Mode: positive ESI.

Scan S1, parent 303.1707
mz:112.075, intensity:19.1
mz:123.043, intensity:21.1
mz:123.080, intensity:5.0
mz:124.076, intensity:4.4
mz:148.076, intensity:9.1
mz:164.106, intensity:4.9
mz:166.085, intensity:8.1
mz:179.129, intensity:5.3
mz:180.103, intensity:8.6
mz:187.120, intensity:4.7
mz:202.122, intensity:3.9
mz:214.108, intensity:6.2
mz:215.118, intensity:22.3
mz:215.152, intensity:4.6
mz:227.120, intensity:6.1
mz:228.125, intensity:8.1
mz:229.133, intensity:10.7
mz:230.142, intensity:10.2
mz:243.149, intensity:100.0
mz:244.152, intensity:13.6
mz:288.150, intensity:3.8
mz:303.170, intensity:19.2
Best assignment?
Ion formula probably C17H23N2O3+. Eluted at 5.3 min.
Peak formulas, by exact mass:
112.075: C6H10NO+
124.076: C7H10NO+
148.076: C9H10NO+
164.106: C10H14NO+
166.085: C9H12NO2+
215.118: C13H15N2O+ loss of C4H8O2
215.152: C14H19N2+ loss of C3H4O3
229.133: C14H17N2O+ loss of C3H6O2
243.149: C15H19N2O+ loss of C2H4O2
303.170: C17H23N2O3+ precursor

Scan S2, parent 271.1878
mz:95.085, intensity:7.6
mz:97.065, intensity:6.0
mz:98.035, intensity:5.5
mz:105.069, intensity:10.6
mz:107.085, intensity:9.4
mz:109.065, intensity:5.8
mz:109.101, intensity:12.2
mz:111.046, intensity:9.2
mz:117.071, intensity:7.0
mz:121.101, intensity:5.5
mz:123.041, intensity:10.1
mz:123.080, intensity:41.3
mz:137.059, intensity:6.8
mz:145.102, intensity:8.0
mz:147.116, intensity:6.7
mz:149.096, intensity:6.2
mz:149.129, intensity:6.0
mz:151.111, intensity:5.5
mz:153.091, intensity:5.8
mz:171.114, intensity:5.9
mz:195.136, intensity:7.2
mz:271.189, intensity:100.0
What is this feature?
Ion formula probably C15H27O4+. This scan alone may not settle the call. Eluted at 5.5 min.
Peak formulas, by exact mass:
95.085: C7H11+
97.065: C6H9O+
105.069: C8H9+
107.085: C8H11+
109.065: C7H9O+
109.101: C8H13+
117.071: C9H9+
121.101: C9H13+
145.102: C11H13+
147.116: C11H15+
149.096: C10H13O+
151.111: C10H15O+
153.091: C9H13O2+
195.136: C12H19O2+ loss of C3H8O2
271.189: C15H27O4+ precursor

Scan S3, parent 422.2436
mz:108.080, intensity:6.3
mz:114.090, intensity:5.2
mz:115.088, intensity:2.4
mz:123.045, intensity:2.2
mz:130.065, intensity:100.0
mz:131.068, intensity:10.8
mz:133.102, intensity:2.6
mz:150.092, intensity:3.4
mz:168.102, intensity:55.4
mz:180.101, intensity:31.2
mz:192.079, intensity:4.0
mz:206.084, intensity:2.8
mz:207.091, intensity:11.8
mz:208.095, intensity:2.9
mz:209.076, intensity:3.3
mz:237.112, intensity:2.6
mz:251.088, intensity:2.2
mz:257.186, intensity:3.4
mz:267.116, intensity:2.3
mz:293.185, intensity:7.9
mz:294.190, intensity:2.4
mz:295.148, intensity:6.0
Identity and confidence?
Likely formula C25H31N3O3 ([M+H]+, ion C25H32N3O3+). Eluted at 5.6 min.
Peak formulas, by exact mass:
108.080: C7H10N+
114.090: C6H12NO+
130.065: C9H8N+
168.102: C9H14NO2+
180.101: C10H14NO2+
207.091: C14H11N2+
293.185: C16H25N2O3+
295.148: C23H19+

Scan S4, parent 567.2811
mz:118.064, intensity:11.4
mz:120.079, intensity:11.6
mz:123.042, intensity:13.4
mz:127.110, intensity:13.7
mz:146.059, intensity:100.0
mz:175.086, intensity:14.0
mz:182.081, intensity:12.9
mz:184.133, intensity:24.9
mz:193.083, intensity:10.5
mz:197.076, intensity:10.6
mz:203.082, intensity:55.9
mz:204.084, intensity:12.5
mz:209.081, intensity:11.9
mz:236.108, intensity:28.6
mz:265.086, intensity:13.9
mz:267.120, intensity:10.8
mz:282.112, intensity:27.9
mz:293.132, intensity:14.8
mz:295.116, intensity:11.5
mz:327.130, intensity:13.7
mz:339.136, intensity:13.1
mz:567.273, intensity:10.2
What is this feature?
Ion formula probably C30H39N4O7+. Eluted at 5.7 min.
Peak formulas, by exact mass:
118.064: C8H8N+
120.079: C8H10N+
127.110: C8H15O+
146.059: C9H8NO+
175.086: C10H11N2O+
182.081: C9H12NO3+
184.133: C10H18NO2+
203.082: C11H11N2O2+
236.108: C16H14NO+
265.086: C17H13O3+
282.112: C17H16NO3+
339.136: C19H19N2O4+
567.273: C30H39N4O7+ precursor

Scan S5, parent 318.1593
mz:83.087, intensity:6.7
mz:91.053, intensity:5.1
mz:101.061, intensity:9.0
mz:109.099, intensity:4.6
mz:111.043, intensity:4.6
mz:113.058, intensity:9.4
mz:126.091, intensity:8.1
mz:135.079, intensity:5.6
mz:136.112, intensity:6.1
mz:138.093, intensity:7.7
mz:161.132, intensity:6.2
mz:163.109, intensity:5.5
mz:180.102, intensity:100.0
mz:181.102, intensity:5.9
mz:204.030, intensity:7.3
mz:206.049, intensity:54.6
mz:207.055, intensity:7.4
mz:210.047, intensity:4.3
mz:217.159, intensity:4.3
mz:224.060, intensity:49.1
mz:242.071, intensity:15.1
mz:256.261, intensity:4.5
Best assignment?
Small ions: 136.112 C9H14N+, 101.061 C5H9O2+, 83.087 C6H11+. No confident formula. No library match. Eluted at 5.9 min.

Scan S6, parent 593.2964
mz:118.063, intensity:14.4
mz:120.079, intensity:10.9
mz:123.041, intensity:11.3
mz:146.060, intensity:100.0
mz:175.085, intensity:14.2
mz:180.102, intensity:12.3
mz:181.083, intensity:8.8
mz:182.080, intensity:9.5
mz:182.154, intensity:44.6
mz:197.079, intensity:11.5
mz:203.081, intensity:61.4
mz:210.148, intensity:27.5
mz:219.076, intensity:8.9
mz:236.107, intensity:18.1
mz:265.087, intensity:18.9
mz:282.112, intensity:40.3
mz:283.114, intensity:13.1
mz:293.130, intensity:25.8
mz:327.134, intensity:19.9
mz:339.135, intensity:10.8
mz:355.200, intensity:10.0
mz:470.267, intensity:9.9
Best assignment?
Ion formula probably C32H41N4O7+. Eluted at 6.1 min.
Peak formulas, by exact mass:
118.063: C8H8N+
120.079: C8H10N+
146.060: C9H8NO+
175.085: C10H11N2O+
180.102: C10H14NO2+
182.080: C9H12NO3+
182.154: C11H20NO+
203.081: C11H11N2O2+
210.148: C12H20NO2+
219.076: C11H11N2O3+
236.107: C16H14NO+
265.087: C17H13O3+
282.112: C17H16NO3+

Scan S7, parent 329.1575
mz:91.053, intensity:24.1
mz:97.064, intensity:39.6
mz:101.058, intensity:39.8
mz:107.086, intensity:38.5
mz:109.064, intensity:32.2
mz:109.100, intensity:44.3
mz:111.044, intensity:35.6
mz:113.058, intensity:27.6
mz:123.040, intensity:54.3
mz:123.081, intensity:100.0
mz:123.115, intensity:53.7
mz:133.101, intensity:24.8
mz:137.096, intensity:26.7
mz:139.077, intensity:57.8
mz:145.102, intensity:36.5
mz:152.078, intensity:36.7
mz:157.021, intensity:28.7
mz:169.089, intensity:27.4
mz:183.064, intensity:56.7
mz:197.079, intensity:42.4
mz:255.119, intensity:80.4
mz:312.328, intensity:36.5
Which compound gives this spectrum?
Small ions: 107.086 C8H11+. No confident formula. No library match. Eluted at 7.2 min.

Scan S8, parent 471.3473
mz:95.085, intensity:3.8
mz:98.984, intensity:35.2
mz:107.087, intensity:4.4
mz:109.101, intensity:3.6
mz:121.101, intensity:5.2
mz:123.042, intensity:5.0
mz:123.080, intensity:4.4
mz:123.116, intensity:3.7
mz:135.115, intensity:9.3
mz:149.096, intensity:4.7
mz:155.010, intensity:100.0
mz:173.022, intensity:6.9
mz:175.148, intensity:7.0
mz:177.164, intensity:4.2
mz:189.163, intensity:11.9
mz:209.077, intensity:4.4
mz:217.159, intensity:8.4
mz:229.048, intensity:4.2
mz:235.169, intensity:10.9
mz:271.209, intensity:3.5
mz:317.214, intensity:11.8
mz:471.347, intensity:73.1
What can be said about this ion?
Tentatively enoxolone, CC1(C(=O)O)CCC2(C)CCC3(C)C(=CC(=O)C4C5(C)CCC(O)C(C)(C)C5CCC43C)C2C1 (C30H46O4, [M+H]+). Much of the strong signal is not assigned to this ion. Eluted at 7.3 min.

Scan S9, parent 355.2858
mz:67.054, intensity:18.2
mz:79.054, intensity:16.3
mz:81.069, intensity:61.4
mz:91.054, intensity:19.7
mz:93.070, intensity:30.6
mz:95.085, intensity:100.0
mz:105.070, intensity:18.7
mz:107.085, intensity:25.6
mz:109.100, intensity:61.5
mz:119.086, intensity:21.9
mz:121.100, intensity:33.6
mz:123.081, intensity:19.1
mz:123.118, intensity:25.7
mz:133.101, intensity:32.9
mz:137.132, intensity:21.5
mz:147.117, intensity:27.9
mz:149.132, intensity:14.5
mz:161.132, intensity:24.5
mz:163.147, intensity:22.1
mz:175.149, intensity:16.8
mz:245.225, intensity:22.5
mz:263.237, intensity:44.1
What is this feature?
Likely formula C21H38O4 ([M+H]+, ion C21H39O4+). Eluted at 8.1 min.
Peak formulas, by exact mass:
67.054: C5H7+
79.054: C6H7+
81.069: C6H9+
91.054: C7H7+
93.070: C7H9+
95.085: C7H11+
105.070: C8H9+
107.085: C8H11+
109.100: C8H13+
119.086: C9H11+
121.100: C9H13+
123.118: C9H15+
133.101: C10H13+
137.132: C10H17+
147.117: C11H15+
149.132: C11H17+
161.132: C12H17+
163.147: C12H19+
175.149: C13H19+
245.225: C18H29+
263.237: C18H31O+ loss of C3H8O3

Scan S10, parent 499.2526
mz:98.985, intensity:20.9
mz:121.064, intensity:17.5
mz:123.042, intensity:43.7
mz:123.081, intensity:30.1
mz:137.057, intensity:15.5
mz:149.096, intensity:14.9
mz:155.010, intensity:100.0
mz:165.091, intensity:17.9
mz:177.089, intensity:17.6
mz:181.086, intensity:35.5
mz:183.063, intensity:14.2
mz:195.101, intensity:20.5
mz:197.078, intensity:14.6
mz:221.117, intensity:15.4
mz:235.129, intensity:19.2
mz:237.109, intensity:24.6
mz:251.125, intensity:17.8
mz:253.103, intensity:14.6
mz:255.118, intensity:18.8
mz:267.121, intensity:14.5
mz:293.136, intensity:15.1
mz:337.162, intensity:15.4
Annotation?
Formula candidates: C23H40NaO10+ (score 0.13, explains 100%). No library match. Eluted at 8.1 min.

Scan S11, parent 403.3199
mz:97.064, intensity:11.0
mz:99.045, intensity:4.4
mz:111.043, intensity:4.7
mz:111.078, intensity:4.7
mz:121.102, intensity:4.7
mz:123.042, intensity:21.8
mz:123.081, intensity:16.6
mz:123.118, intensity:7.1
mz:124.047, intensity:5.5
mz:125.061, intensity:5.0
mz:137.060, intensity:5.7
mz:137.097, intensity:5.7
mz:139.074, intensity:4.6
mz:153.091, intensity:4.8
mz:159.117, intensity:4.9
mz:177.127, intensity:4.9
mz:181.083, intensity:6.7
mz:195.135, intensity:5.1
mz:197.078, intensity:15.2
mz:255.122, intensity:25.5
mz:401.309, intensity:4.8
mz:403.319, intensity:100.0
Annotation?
Small ions: 125.061 C7H9O2+, 123.118 C9H15+, 121.102 C9H13+. No confident formula. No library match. Eluted at 8.6 min.

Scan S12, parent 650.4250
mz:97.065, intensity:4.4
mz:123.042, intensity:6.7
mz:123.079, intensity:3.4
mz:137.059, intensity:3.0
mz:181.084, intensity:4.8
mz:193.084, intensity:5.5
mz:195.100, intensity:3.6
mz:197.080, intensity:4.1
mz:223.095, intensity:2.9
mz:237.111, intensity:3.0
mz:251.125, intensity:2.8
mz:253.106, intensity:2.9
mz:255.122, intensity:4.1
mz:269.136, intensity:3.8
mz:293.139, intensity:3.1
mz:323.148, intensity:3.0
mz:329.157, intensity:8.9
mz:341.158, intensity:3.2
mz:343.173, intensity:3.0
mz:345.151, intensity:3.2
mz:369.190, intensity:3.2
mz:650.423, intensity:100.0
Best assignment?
Formula candidates: C36H60NO9+ (score 0.16, explains 100%). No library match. Eluted at 8.8 min.

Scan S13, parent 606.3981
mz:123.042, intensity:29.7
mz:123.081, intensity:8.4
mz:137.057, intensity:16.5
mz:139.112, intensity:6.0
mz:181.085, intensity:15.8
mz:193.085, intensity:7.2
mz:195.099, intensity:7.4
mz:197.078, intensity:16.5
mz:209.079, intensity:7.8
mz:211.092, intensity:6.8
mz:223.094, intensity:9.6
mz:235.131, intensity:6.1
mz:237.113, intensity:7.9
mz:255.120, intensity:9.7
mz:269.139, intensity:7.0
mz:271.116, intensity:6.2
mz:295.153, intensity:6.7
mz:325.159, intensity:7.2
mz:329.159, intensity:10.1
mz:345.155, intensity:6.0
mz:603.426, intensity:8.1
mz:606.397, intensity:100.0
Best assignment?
No confident formula. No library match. Eluted at 8.9 min.

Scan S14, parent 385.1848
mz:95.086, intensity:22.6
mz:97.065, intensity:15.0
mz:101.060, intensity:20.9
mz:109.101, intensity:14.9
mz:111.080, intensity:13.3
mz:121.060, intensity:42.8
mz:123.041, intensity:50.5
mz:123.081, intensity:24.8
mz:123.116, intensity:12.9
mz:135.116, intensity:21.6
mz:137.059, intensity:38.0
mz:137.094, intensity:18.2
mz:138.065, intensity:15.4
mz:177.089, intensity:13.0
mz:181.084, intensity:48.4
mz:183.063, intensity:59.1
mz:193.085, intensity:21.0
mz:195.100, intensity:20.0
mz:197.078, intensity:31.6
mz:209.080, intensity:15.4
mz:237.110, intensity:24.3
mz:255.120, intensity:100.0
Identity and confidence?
Small ions: 109.101 C8H13+, 95.086 C7H11+. No confident formula. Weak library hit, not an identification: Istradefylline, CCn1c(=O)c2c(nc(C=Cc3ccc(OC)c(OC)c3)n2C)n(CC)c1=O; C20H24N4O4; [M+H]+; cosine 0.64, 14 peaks. Eluted at 8.9 min.

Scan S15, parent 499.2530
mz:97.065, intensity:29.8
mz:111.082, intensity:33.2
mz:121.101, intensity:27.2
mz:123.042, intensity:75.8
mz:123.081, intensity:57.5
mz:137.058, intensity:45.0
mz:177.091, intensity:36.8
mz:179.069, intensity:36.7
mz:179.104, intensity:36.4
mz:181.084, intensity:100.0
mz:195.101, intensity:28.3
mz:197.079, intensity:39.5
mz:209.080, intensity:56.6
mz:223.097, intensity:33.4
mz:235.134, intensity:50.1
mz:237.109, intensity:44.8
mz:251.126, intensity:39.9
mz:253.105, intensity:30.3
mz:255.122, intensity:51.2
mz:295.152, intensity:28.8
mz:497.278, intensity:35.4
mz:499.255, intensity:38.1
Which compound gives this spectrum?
Formula candidates: C25H39O10+ (score 0.21, explains 86%); C23H40NaO10+ (score 0.08, explains 91%). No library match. Eluted at 9.0 min.

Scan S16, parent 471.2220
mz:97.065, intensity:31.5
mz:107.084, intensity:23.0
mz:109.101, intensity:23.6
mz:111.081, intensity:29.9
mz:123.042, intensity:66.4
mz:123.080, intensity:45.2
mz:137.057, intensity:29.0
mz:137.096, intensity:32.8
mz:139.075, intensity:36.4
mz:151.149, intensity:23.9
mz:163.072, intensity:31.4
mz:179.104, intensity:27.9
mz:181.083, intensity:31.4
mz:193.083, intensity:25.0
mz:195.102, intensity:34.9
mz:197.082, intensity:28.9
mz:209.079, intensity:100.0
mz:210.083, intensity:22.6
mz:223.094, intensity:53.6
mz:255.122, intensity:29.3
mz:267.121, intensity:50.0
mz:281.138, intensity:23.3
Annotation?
Small ions: 151.149 C11H19+, 109.101 C8H13+. Formula candidates: C21H36NaO10+ (score 0.09, explains 100%). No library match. Eluted at 9.2 min.

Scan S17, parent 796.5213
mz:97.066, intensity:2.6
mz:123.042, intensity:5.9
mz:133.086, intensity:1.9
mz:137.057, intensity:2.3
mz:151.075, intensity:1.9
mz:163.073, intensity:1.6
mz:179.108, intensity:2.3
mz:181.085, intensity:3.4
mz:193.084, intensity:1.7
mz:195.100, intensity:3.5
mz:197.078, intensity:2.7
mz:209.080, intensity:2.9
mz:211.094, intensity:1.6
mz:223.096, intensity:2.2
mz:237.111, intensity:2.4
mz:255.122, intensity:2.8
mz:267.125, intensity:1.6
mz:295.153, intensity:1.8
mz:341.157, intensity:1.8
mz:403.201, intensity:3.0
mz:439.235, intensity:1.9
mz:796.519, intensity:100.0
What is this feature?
Small ions: 97.066 C6H9O+. No confident formula. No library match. Eluted at 9.3 min.

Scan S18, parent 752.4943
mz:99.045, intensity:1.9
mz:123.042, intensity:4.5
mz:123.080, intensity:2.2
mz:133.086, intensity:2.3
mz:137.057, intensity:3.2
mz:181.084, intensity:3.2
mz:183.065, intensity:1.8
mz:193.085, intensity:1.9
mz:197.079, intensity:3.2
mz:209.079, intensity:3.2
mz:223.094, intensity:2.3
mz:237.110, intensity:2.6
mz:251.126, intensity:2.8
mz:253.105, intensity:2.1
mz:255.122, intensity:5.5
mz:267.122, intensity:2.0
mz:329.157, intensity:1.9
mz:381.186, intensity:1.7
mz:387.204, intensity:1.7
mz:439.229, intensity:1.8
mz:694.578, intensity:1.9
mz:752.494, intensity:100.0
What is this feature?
No confident formula. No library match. Eluted at 9.4 min.

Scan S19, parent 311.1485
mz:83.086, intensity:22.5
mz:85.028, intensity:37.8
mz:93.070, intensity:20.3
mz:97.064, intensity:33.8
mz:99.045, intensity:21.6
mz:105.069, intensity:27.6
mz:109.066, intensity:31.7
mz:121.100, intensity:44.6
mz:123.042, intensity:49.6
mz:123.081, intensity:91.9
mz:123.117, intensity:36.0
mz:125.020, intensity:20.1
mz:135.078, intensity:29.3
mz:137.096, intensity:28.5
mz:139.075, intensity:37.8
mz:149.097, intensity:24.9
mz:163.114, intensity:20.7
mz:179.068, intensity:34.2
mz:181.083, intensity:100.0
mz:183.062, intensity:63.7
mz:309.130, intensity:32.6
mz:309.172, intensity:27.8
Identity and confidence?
Losses from the precursor: C6H10O5 to 149.097. Small ions: 123.117 C9H15+, 93.070 C7H9+, 83.086 C6H11+. No confident formula. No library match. Eluted at 9.4 min.

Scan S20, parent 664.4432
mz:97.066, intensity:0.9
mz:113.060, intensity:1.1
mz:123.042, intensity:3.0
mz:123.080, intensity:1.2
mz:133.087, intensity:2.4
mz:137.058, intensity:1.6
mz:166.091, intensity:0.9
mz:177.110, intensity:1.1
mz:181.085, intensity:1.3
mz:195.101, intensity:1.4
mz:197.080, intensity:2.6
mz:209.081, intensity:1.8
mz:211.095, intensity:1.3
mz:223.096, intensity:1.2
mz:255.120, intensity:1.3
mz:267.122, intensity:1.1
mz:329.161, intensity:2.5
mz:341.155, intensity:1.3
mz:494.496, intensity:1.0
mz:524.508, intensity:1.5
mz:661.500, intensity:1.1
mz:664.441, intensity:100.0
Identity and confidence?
Small ions: 97.066 C6H9O+. Formula candidates: C37H62NO9+ (score 0.35, explains 83%). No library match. Eluted at 9.4 min.

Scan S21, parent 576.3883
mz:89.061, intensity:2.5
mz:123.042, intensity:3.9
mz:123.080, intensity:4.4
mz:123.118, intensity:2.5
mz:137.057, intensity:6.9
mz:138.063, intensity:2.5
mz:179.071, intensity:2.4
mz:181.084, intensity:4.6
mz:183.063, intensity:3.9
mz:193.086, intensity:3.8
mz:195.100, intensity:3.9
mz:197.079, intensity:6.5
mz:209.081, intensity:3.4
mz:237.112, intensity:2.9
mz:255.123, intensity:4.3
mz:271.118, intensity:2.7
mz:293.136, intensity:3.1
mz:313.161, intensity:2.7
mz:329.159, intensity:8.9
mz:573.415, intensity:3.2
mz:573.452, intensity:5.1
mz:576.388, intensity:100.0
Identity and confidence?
Small ions: 123.118 C9H15+, 89.061 C4H9O2+. Possible markers: 89.061 (polyethylene glycol unit). No confident formula. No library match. Eluted at 9.5 min.

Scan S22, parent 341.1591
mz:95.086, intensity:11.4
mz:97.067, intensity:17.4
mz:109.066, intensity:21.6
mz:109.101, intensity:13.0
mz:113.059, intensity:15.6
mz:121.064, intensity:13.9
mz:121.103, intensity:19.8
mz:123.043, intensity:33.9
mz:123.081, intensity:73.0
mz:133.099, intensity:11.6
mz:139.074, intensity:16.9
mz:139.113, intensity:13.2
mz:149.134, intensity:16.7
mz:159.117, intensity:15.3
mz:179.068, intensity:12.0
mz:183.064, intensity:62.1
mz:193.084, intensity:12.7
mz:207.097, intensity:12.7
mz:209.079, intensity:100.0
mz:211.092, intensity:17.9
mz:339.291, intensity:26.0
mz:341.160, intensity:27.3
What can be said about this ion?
Small ions: 139.113 C9H15O+, 109.101 C8H13+, 109.066 C7H9O+, 95.086 C7H11+. No confident formula. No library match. Eluted at 9.6 min.

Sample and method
Source given for the study: Homo sapiens
MS platform: maXis
Study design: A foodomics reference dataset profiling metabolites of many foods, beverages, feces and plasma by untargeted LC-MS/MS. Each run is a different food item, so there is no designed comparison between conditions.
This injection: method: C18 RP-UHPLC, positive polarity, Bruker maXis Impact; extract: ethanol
Data set: CIAO C18-LC-MS/MS Positive Polarity
Repository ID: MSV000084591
